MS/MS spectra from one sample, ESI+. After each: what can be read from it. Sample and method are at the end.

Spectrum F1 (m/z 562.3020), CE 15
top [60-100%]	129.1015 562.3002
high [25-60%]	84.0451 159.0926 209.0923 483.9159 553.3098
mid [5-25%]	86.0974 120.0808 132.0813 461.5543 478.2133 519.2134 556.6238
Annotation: No confident formula. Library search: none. The spectrum may be mixed. tR 2.6 min.

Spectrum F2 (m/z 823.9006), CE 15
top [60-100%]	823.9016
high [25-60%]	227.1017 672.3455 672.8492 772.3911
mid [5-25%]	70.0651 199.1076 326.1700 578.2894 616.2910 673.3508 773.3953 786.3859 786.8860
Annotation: No confident formula. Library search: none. The spectrum may be mixed. tR 2.6 min.

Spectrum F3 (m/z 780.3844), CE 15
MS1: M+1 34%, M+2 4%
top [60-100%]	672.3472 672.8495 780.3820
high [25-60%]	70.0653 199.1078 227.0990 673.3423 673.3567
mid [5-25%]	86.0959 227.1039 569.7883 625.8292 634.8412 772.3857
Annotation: No confident formula. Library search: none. tR 2.7 min.

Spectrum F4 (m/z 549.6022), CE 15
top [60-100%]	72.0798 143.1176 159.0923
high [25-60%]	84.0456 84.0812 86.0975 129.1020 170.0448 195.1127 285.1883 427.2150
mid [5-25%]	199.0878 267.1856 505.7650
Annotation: No confident formula. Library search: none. The spectrum may be mixed. tR 2.7 min.

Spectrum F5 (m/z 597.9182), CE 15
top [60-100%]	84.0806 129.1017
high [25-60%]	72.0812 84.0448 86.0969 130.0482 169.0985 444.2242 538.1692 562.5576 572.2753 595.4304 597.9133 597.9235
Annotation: No confident formula. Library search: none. The spectrum may be mixed. tR 2.7 min.

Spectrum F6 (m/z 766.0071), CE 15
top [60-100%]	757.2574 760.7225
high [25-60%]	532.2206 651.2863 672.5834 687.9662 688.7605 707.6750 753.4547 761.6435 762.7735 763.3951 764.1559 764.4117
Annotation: Precursor loses C6H6 to 687.9662. No confident formula. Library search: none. The spectrum may be mixed. tR 2.7 min.

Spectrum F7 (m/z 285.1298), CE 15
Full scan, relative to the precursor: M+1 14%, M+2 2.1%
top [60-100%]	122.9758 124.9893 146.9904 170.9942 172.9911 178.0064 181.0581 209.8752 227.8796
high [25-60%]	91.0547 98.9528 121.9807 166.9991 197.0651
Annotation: No confident formula. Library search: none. tR 2.8 min.

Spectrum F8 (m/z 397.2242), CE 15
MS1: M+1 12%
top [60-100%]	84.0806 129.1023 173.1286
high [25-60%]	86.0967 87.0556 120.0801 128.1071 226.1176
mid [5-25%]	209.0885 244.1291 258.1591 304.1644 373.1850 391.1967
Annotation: No confident formula. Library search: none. tR 2.9 min.

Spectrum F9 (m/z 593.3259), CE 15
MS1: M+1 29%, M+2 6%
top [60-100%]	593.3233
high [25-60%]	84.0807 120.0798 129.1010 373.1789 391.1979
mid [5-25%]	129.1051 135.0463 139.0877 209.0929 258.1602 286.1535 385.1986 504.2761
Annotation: No confident formula. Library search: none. tR 2.9 min.

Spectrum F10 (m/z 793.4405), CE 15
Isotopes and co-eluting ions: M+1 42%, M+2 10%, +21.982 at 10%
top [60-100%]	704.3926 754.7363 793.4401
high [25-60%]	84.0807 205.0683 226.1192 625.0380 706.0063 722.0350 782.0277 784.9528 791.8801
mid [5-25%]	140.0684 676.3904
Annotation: No confident formula. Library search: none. tR 2.9 min.

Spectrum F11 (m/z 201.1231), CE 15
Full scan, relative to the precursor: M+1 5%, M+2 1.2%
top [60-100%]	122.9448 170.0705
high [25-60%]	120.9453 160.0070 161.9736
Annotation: Best ion formula, uncertain: C9H17N2O3+. Much of the strong signal is not assigned to this ion. tR 2.9 min.

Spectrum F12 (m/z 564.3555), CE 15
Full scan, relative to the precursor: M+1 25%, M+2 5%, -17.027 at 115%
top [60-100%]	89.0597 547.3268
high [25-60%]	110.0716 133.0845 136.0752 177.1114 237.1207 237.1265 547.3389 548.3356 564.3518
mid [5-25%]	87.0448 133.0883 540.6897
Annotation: Best ion formula, uncertain: C24H54NO13+. Class: Organooxygen compounds. tR 3.0 min.
Assigned peaks: m/z 87.0448 C4H7O2+; m/z 89.0597 C4H9O2+; m/z 177.1114 C8H17O4+; m/z 237.1265 C17H17O+

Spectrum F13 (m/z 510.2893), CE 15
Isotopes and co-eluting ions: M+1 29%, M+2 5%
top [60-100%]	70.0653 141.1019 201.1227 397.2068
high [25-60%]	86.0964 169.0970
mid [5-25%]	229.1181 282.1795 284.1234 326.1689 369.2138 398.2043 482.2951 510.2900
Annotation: Precursor loses CO to 482.2951. No confident formula. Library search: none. tR 3.0 min.

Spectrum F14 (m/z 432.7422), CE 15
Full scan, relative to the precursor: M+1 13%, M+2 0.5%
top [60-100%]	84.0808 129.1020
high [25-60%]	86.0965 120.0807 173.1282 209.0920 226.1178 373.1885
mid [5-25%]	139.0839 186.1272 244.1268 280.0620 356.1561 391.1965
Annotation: No confident formula. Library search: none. tR 3.1 min.

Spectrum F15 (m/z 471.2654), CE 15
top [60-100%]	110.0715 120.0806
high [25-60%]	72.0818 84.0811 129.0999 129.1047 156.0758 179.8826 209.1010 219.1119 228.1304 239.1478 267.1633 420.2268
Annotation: No confident formula. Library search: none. The spectrum may be mixed. tR 3.1 min.

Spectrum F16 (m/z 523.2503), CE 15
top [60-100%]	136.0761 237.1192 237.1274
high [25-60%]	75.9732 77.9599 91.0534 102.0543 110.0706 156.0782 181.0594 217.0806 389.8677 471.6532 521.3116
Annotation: No confident formula. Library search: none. The spectrum may be mixed. tR 3.3 min.

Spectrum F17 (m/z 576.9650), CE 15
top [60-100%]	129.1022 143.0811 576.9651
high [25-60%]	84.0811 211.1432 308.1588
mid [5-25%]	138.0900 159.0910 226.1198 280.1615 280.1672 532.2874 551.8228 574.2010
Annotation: No confident formula. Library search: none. The spectrum may be mixed. tR 3.4 min.

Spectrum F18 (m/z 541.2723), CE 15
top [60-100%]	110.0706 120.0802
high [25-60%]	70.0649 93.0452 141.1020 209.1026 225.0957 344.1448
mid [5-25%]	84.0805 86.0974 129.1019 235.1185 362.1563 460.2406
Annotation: No confident formula. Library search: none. The spectrum may be mixed. tR 3.5 min.

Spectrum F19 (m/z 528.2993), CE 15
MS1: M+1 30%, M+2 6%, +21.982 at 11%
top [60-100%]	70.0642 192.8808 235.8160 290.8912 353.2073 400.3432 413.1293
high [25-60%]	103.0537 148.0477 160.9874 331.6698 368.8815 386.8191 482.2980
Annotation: Precursor loses CH2O2 to 482.2980. No confident formula. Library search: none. tR 3.5 min.

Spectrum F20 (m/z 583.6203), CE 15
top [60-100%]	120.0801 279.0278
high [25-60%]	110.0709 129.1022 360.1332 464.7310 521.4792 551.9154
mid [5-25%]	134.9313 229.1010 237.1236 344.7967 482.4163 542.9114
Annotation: No confident formula. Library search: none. The spectrum may be mixed. tR 3.5 min.

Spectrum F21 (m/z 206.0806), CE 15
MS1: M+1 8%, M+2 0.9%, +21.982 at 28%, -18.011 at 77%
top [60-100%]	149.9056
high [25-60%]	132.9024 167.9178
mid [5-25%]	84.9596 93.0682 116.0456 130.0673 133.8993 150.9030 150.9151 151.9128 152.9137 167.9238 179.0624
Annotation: Best ion formula, uncertain: C11H12NO3+. Another ion of the same compound would help confirm this. Much of the strong signal is not assigned to this ion. tR 3.6 min.

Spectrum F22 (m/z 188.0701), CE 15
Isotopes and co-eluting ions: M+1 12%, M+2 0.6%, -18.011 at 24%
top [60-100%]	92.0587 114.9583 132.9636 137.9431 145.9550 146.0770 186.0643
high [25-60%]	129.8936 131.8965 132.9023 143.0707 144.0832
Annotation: Best ion formula, uncertain: C11H10NO2+. This scan alone may not settle the call. Much of the strong signal is not assigned to this ion. tR 3.6 min.

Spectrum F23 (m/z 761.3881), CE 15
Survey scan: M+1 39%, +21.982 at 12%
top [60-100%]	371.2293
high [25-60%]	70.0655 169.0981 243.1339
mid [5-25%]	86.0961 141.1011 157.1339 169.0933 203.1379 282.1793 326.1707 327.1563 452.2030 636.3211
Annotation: No confident formula. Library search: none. tR 3.6 min.

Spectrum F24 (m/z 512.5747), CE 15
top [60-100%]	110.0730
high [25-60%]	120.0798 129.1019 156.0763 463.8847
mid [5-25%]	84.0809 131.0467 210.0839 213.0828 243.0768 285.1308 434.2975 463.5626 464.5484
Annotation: Reads as multiply charged ion. Another ion of the same compound would help confirm this. The spectrum may be mixed. tR 3.9 min.

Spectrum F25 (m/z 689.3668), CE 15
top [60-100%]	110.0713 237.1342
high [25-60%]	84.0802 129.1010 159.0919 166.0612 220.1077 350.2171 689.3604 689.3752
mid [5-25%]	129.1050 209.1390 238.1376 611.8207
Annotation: No confident formula. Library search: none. The spectrum may be mixed. tR 4.3 min.

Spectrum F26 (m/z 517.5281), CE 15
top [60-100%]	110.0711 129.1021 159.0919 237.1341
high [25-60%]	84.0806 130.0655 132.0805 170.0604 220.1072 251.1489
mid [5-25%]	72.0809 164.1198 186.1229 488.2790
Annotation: No confident formula. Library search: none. The spectrum may be mixed. tR 4.3 min.

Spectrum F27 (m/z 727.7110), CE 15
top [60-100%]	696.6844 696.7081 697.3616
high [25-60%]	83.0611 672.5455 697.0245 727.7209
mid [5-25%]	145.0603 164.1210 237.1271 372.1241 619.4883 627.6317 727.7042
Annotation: No confident formula. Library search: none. The spectrum may be mixed. tR 4.3 min.

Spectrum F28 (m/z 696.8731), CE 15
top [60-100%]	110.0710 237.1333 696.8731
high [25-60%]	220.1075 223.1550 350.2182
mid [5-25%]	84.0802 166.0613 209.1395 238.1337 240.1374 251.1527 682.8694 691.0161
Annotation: No confident formula. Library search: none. The spectrum may be mixed. tR 4.3 min.

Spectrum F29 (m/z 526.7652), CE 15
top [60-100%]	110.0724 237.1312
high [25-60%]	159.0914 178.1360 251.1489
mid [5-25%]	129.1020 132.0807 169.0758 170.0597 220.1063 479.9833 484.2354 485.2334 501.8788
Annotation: No confident formula. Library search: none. The spectrum may be mixed. tR 4.4 min.

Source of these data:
Acquired on: Waters SYNAPT G2-S
